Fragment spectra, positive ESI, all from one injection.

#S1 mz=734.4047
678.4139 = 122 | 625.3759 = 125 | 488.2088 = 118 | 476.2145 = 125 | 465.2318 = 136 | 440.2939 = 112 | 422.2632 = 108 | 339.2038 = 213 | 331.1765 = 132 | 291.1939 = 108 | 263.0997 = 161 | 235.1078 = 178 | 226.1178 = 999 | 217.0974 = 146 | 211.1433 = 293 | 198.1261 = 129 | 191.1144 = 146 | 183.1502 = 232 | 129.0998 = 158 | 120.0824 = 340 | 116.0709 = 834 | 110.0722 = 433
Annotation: Fragments with one fitting formula: 116.0709 C5H10NO2+. No confident formula. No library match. tR 271 s.

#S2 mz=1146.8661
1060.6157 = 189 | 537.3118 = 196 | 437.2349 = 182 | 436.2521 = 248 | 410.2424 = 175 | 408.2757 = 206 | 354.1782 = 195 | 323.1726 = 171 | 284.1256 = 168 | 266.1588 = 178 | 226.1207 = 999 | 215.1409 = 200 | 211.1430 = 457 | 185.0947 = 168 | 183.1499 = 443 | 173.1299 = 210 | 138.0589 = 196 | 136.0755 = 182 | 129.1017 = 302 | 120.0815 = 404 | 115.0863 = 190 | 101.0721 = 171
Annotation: Fragments with one fitting formula: 120.0815 C8H10N+, 115.0863 C5H11N2O+, 101.0721 C4H9N2O+. Commonly read as 120.0815 (phenylalanine immonium), though other structures fit. No confident formula. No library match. tR 304 s.

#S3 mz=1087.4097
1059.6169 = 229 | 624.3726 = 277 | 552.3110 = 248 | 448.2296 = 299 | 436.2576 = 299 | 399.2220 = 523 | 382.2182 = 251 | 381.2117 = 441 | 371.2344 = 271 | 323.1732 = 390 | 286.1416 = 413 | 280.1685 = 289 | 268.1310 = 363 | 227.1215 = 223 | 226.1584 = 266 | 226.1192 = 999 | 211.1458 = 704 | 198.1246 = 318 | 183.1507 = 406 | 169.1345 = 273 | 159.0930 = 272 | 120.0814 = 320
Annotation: Fragments with one fitting formula: 120.0814 C8H10N+. Commonly read as 120.0814 (phenylalanine immonium), though other structures fit. No confident formula. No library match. tR 306 s.

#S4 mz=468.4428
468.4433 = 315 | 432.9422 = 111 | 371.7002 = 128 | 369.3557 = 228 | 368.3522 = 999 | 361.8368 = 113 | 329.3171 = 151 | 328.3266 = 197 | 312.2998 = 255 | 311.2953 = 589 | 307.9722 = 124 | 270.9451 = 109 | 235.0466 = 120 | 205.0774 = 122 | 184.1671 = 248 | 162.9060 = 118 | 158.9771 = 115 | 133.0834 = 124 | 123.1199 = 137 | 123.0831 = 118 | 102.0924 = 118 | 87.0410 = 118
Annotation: Ion formula probably C29H58NO3+. Much of the strong signal is not assigned to this ion. tR 472 s.

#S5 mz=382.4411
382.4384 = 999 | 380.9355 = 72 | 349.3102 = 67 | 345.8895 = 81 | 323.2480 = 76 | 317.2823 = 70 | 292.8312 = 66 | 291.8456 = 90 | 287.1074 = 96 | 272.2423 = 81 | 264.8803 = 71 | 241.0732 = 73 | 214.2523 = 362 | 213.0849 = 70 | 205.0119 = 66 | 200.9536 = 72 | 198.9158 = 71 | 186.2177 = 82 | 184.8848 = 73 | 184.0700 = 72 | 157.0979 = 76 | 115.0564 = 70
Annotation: Ion formula probably C26H56N+. tR 509 s.

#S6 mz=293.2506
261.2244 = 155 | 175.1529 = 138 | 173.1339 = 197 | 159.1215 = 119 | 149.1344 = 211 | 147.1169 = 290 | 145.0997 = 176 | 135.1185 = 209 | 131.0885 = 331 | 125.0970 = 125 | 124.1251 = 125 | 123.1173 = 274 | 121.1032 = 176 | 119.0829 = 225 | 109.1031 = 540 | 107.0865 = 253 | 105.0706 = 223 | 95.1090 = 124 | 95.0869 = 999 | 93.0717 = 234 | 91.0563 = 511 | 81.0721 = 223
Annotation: Likely formula C19H32O2 ([M+H]+, ion C19H33O2+). Much of the strong signal is not assigned to this ion. tR 538 s.

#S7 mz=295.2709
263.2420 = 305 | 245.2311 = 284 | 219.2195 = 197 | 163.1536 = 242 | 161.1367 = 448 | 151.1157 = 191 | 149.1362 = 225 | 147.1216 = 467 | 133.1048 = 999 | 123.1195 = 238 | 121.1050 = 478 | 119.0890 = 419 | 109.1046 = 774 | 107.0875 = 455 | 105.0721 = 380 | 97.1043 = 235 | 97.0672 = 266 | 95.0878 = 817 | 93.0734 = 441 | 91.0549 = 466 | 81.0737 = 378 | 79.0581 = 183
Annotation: Fragments with one fitting formula: 91.0549 C7H7+. Commonly read as 91.0549 (benzyl or tropylium), though other structures fit. No confident formula. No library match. tR 563 s.

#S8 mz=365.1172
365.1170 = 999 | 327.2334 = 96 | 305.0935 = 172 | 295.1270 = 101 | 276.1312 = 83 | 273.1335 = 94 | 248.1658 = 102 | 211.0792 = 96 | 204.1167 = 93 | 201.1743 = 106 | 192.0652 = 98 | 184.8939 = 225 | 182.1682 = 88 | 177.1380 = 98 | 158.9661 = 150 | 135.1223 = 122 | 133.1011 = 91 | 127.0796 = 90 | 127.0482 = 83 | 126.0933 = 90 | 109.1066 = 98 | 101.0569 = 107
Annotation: Neutral losses: C2H4O2 to 305.0935. Fragments with one fitting formula: 126.0933 C7H12NO+. No confident formula. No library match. tR 576 s.

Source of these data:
Source: Homo sapiens
Acquired on: maXis
Sample metadata: material: breast milk; method: RPLC positive mode, maXis impact HD
Project: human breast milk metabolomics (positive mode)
